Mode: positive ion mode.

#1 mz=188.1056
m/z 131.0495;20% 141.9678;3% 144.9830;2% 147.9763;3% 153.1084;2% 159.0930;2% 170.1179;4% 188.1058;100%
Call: Tentative formulas, best first: C12H14NO+ 0.23. Retention time: 2.5 min.

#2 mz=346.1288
m/z 85.0290;8%(C4H5O2+) 133.0829;12% 135.0416;8% 140.0690;6%(C7H10NO2+) 156.9894;4% 157.0988;6% 165.0182;7%(C8H5O4+ loss of C10H15NO2) 165.0531;100%(C9H9O3+ loss of C9H11NO3) 166.0572;25% 167.8095;2% 170.0856;8% 182.0825;18%(C9H12NO3+ loss of C9H8O3) 182.1836;4% 182.8168;3% 228.1399;7%(C15H18NO+ loss of C3H2O5) 249.0393;4%(C12H9O6+ loss of C6H11N) 262.1649;4% 263.1335;10% 275.0529;4%(C14H11O6+ loss of C4H9N) 289.1388;6% 302.2044;5% 306.1796;5% 309.1711;3% 319.0992;5% 332.1144;5%(C17H18NO6+ loss of CH2) 336.1925;5% 343.9509;3% 346.1264;45%(C18H20NO6+ (precursor))
Call: Best ion formula, uncertain: C18H20NO6+. Retention time: 3.0 min.

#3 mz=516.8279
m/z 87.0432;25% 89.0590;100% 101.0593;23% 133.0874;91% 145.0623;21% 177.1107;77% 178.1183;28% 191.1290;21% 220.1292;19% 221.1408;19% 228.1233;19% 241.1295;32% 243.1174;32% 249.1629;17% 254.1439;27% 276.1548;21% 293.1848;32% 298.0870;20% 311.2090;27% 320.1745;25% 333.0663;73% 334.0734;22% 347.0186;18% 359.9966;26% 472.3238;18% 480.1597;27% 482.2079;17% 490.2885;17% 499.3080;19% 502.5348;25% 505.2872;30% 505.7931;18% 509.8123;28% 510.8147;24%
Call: By mass alone: 89.0590 C4H9O2+, 87.0432 C4H7O2+. Possible markers: 89.0590 (polyethylene glycol unit). Retention time: 3.4 min.

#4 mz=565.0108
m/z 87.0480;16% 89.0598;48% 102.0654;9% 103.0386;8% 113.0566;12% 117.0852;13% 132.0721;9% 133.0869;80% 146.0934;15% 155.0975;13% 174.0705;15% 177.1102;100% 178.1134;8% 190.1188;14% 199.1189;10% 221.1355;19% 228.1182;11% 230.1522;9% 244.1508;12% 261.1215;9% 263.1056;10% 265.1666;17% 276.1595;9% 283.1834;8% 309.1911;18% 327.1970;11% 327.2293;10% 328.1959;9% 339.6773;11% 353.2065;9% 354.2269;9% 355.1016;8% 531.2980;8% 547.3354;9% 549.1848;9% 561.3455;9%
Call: By mass alone: 103.0386 C4H7O3+, 89.0598 C4H9O2+. Possible markers: 89.0598 (polyethylene glycol unit). Retention time: 3.9 min.

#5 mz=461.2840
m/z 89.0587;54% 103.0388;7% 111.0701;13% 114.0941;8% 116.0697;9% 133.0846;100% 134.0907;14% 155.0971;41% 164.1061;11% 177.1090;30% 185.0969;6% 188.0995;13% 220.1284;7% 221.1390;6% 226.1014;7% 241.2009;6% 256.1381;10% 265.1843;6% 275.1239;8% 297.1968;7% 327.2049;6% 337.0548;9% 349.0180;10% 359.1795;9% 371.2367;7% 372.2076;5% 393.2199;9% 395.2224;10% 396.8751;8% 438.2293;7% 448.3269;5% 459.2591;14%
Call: By mass alone: 116.0697 C5H10NO2+, 89.0587 C4H9O2+. Possible markers: 89.0587 (polyethylene glycol unit). Retention time: 3.9 min.

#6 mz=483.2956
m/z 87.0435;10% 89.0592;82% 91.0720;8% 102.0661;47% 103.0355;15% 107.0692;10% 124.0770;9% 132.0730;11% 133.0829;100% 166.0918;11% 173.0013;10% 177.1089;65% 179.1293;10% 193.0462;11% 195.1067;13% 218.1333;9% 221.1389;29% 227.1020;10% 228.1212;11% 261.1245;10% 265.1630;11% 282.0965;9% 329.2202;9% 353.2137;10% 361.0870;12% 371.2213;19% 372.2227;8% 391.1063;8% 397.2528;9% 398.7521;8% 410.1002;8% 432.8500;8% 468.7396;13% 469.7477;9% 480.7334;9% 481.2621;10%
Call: By mass alone: 107.0692 C4H11O3+, 89.0592 C4H9O2+, 87.0435 C4H7O2+. Possible markers: 89.0592 (polyethylene glycol unit). Retention time: 4.0 min.

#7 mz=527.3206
m/z 87.0430;26%(C4H7O2+) 89.0588;43%(C4H9O2+) 102.0684;9% 117.0884;11% 124.0802;12% 131.0695;16%(C6H11O3+) 132.0781;7% 133.0610;6% 133.0848;100%(C6H13O3+) 155.0941;27% 159.1251;7% 164.1069;11% 177.1120;51%(C8H17O4+) 178.1192;7% 184.2320;6% 189.0436;8% 199.1277;15% 210.1109;7% 219.1220;7%(C10H19O5+) 221.1332;25%(C17H17+) 229.1450;6%(C12H21O4+) 243.1613;9%(C13H23O4+) 265.1646;16%(C12H25O6+) 267.1750;6%(C19H23O+) 287.1635;9%(C18H23O3+) 295.6868;10% 331.0730;6% 378.8386;6% 393.2113;8%(C18H33O9+ loss of C10H14) 397.2555;15%(C22H37O6+ loss of C6H10O3) 407.2595;7% 410.2883;9% 411.3027;6% 484.1602;6% 510.3091;6% 525.2449;7%
Call: Best ion formula, uncertain: C28H47O9+. Retention time: 4.1 min.

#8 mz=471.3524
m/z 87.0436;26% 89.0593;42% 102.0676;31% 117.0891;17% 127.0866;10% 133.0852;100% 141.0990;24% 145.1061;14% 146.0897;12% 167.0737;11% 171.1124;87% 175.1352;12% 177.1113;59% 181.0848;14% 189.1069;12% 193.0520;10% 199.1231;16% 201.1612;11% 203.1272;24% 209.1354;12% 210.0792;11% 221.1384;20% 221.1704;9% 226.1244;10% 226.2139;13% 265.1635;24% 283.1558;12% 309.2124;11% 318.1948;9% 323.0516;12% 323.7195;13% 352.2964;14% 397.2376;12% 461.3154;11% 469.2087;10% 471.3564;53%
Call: By mass alone: 89.0593 C4H9O2+, 87.0436 C4H7O2+. Possible markers: 89.0593 (polyethylene glycol unit). Retention time: 4.1 min.

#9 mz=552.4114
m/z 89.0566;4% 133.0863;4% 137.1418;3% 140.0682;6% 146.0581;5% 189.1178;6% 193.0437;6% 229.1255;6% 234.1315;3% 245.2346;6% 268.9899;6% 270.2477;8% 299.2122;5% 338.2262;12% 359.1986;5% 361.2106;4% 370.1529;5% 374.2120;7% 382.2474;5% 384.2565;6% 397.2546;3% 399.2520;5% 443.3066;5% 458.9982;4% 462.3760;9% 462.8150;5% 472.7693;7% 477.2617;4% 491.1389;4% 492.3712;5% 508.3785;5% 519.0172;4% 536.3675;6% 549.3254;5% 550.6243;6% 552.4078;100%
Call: Best ion formula, uncertain: C28H58NO9+. This spectrum alone may not be enough to confirm it. Retention time: 4.8 min.

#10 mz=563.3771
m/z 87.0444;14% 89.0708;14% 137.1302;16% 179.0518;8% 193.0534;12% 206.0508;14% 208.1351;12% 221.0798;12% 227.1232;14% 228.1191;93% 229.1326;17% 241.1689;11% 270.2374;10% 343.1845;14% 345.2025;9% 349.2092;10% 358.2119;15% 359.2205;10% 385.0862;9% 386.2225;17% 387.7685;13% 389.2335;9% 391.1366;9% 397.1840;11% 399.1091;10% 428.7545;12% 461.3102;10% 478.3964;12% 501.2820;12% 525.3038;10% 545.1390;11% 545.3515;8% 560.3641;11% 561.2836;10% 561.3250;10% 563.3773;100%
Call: By mass alone: 89.0708 C3H9N2O+, 87.0444 C4H7O2+. Retention time: 4.8 min.

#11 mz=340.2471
m/z 89.0576;3% 107.0827;6% 157.0994;3% 162.1390;4% 163.1114;4% 169.0830;6% 171.0733;5% 173.1326;18%(C13H17+ loss of C6H17NO4) 174.1312;4% 175.1495;4% 197.0796;2% 209.1293;2% 237.1488;4%(C14H21O3+ loss of C5H13NO) 241.1740;4% 241.1958;8%(C18H25+ loss of CH9NO4) 246.2208;4%(C17H28N+ loss of C2H6O4) 259.2040;47%(C18H27O+ loss of CH7NO3) 265.1489;3% 274.2326;3% 275.1960;4% 277.1884;4% 278.1635;4% 287.2052;6% 290.1382;5% 294.0830;3% 299.0531;5% 305.2070;6% 306.2068;4%(C18H28NO3+ loss of CH6O) 315.1546;4% 319.1080;3% 319.1862;4% 320.2278;4% 321.3639;4% 323.2185;100%(C19H31O4+ loss of NH3) 324.2209;26% 325.2225;5%
Call: Best ion formula, uncertain: C19H34NO4+. Retention time: 4.8 min.

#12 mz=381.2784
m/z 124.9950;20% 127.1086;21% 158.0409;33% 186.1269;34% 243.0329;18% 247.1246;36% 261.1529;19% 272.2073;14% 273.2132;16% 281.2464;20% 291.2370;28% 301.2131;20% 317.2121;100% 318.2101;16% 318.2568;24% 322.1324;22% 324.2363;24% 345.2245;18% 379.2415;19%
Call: Best ion formula, uncertain: C21H37N2O4+. Another ion of the same compound would help confirm this. Retention time: 4.9 min.

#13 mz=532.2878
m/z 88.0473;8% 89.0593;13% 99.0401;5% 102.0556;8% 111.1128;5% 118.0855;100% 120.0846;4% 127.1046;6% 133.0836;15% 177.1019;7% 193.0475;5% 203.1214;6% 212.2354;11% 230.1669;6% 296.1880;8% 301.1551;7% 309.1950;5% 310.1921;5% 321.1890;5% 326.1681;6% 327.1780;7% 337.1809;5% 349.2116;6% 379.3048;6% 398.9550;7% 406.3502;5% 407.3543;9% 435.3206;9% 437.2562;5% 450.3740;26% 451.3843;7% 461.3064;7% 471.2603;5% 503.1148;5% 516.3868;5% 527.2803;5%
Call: By mass alone: 118.0855 C5H12NO2+, 102.0556 C4H8NO2+, 89.0593 C4H9O2+. Retention time: 5.3 min.

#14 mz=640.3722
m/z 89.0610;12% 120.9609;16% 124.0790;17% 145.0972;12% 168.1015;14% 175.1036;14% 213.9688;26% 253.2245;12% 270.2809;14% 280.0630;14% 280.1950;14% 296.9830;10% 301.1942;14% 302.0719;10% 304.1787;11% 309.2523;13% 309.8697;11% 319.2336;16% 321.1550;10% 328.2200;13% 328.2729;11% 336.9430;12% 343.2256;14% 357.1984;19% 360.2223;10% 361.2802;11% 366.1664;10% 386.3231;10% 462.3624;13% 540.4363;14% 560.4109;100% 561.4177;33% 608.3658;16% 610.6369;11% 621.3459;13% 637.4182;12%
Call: By mass alone: 89.0610 C4H9O2+. Retention time: 5.3 min.

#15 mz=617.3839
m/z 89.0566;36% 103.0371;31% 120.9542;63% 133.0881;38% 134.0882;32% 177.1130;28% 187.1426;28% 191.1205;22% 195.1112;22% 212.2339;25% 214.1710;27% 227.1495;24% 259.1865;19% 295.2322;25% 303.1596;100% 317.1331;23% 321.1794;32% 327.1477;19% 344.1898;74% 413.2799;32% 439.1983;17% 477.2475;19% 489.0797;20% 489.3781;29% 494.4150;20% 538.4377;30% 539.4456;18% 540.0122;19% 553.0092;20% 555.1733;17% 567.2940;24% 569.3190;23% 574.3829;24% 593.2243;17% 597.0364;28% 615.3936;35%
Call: Mass differences fit HNCO to 574.3829. By mass alone: 103.0371 C4H7O3+. Retention time: 5.3 min.

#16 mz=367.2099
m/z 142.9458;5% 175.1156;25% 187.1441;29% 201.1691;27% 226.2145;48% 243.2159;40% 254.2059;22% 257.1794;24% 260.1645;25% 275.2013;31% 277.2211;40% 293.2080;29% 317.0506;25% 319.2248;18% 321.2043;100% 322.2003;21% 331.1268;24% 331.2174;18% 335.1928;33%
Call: Mass differences fit CH2O2 to 321.2043, C2H2O3 to 293.2080, C6H12O6 to 187.1441. Retention time: 5.5 min.

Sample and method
Sample origin: Homo sapiens
Acquired on: maXis
Study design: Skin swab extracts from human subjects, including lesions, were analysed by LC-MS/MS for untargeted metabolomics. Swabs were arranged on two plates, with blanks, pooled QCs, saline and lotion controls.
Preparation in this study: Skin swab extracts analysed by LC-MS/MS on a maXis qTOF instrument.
Sample metadata: material: skin swab extract
Study: skin swabs
Repository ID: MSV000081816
